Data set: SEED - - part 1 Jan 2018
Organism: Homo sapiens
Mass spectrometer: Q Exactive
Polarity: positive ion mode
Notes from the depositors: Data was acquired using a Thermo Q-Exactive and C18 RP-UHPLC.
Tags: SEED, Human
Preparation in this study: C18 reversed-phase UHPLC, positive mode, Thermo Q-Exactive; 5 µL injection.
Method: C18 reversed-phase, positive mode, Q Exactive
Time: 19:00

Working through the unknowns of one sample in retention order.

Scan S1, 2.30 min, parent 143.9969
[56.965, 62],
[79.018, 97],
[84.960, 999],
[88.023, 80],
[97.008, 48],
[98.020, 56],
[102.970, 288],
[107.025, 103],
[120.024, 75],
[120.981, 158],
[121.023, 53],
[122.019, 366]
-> Reads as inorganic or metal-containing ion. Confidence 0.80.

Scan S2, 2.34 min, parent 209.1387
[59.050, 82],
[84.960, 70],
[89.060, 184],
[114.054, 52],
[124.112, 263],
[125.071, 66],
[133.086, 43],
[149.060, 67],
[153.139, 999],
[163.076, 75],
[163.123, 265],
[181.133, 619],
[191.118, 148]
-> Composition C9H21O5+; not identified further. This scan alone may not settle the call. Some main peaks are unassigned, so the spectrum may be mixed.

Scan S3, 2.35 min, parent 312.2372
[59.050, 360] = C3H7O+,
[87.044, 69] = C4H7O2+,
[89.060, 999] = C4H9O2+,
[101.060, 49] = C5H9O2+,
[103.075, 357] = C5H11O2+,
[107.070, 53] = C4H11O3+,
[133.086, 374] = C6H13O3+,
[147.102, 346] = C7H15O3+,
[151.096, 100] = C6H15O4+,
[161.117, 52] = C8H17O3+,
[165.112, 60] = C7H17O4+,
[191.128, 113],
[267.180, 609] = C12H27O6+,
[268.183, 53]
-> Ion formula probably C14H34NO6+. The call may need more than this one scan. Confidence 0.63.
